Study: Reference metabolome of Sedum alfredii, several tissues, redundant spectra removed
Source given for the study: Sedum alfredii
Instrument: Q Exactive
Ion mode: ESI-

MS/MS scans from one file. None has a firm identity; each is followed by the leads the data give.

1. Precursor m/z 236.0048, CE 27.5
s (over 40%): m/z 61.988, 78.959
w (up to 10%): m/z 142.999 [C5H3O5-]
Result: Best ion formula, uncertain: C6H6NO9-.

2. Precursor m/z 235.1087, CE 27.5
s (over 40%): m/z 87.056 [C3H7N2O-], 145.030 [C9H5O2-], 235.109 [C12H15N2O3- precursor]
m (10 to 40%): m/z 117.035 [C8H5O-], 119.050 [C8H7O-], 147.045 [C9H7O2-], 161.061 [C10H9O2-], 187.040, 191.071 [C11H11O3-]
w (up to 10%): m/z 59.014 [C2H3O2-], 71.014 [C3H3O2-], 121.030 [C7H5O2-], 133.066 [C9H9O-], 159.045 [C10H7O2-], 163.040 [C9H7O3-], 164.072 [C9H10NO2-]
Result: C12H15N2O3-; most likely C12H16N2O3 as [M-H]-. No structure assigned.
Possible structures for C12H16N2O3 [M-H]- (probability): Ala-phe, CC(N)C(=O)NC(Cc1ccccc1)C(=O)O (0.35); none of these (0.65)

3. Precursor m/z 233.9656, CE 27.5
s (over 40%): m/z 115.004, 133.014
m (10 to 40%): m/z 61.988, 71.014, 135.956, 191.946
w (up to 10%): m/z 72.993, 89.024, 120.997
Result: No confident match or formula.

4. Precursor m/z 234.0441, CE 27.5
s (over 40%): m/z 120.997 [C3H5O3S-]
m (10 to 40%): m/z 197.902
w (up to 10%): m/z 59.014 [C2H3O2-], 61.988, 96.960 [HO4S-], 133.014 [C4H5O5-], 133.051 [C5H9O4-], 135.957, 146.028 [C5H8NO2S-], 191.946
Result: Best ion formula, uncertain: C8H12NO5S-.

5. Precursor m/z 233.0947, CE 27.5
s (over 40%): m/z 78.959 [O3P-], 96.970 [H2O4P-], 233.095 [C10H18O4P- precursor]
Result: C10H18O4P-; most likely C10H19O4P as [M-H]-. No structure assigned.
Possible structures for C10H19O4P [M-H]- (probability): geranyl phosphate, CC(C)=CCCC(C)=CCOP(=O)(O)O (0.18); none of these (0.82)

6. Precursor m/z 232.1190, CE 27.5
s (over 40%): m/z 88.040 [C3H6NO2-]
m (10 to 40%): m/z 85.066 [C5H9O-], 160.098 [C7H14NO3-], 232.119 [C10H18NO5- precursor]
w (up to 10%): m/z 59.014 [C2H3O2-], 71.014 [C3H3O2-]
Result: C10H18NO5-; most likely C10H19NO5 as [M-H]-. No structure assigned.
Possible structures for C10H19NO5 [M-H]- (probability): CC(C)(CCO)C(O)C(=O)NCCC(=O)O (0.24); CC(O)C(C)(C)C(O)C(=O)NCCC(=O)O (0.05); CCC(C)(CO)C(O)C(=O)NCCC(=O)O (in silico) (0.05); none of these (0.66)

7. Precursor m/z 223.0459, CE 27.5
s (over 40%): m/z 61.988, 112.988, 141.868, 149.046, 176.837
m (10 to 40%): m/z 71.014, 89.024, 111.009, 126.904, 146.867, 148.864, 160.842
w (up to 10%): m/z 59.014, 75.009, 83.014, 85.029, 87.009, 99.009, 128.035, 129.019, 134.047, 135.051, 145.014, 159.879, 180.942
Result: Best ion formula, uncertain: C7H11O8-. Some main peaks are unassigned, so the spectrum may be mixed.

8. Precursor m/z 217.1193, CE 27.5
s (over 40%): m/z 130.087 [C6H12NO2-], 187.109 [C8H15N2O3-], 217.119 [C9H17N2O4- precursor]
m (10 to 40%): m/z 73.041 [C2H5N2O-], 120.997, 143.119 [C7H15N2O-]
w (up to 10%): m/z 59.014 [C2H3O2-], 88.040 [C3H6NO2-], 129.002
Result: [M-H]- of C9H18N2O4; probably Serylleucine, CC(C)CC(NC(=O)C(N)CO)C(=O)O or a near isomer. Likely class: Carboxylic acids and derivatives.
Possible structures for C9H18N2O4 [M-H]- (probability): Serylleucine, CC(C)CC(NC(=O)C(N)CO)C(=O)O (0.38); Ser-Ile, CCC(C)C(NC(=O)C(N)CO)C(=O)O (0.12); none of these (0.50)

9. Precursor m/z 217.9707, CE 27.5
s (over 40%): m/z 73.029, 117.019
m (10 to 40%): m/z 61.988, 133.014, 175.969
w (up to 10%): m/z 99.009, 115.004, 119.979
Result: Unassigned.

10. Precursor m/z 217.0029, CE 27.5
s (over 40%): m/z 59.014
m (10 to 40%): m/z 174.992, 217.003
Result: Precursor loses C2H2O to 174.992. By mass alone: 59.014 C2H3O2-.

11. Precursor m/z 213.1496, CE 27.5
s (over 40%): m/z 213.149 [C12H21O3- precursor]
m (10 to 40%): m/z 183.139 [C11H19O2-], 195.139 [C12H19O2-]
w (up to 10%): m/z 184.143, 196.142
Result: C12H21O3-; most likely C12H22O3 as [M-H]-. No structure assigned.

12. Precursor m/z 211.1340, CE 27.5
s (over 40%): m/z 211.134 [C12H19O3- precursor]
m (10 to 40%): m/z 183.139 [C11H19O2-]
w (up to 10%): m/z 69.034 [C4H5O-], 167.108 [C10H15O2-], 167.144 [C11H19O-], 193.123
Result: Best ion formula, uncertain: C12H19O3-. The call may need more than this one scan.

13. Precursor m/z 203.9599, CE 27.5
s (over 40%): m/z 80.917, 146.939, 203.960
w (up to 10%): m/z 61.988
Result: Likely inorganic or metal-containing ion.

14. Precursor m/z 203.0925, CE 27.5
s (over 40%): m/z 59.014 [C2H3O2-]
w (up to 10%): m/z 99.082 [C6H11O-], 143.071 [C7H11O3-]
Result: C9H15O5-; most likely C9H16O5 as [M-H]-. No structure assigned.

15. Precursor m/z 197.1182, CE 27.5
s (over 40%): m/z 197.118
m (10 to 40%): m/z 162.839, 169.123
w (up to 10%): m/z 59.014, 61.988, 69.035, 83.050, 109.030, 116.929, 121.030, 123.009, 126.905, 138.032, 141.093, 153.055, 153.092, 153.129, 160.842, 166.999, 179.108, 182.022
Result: Ion formula C11H17O3-; adduct and structure open.

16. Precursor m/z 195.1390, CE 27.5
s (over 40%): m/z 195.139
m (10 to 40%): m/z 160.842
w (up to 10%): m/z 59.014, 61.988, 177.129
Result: Ion formula C12H19O2-; adduct and structure open.
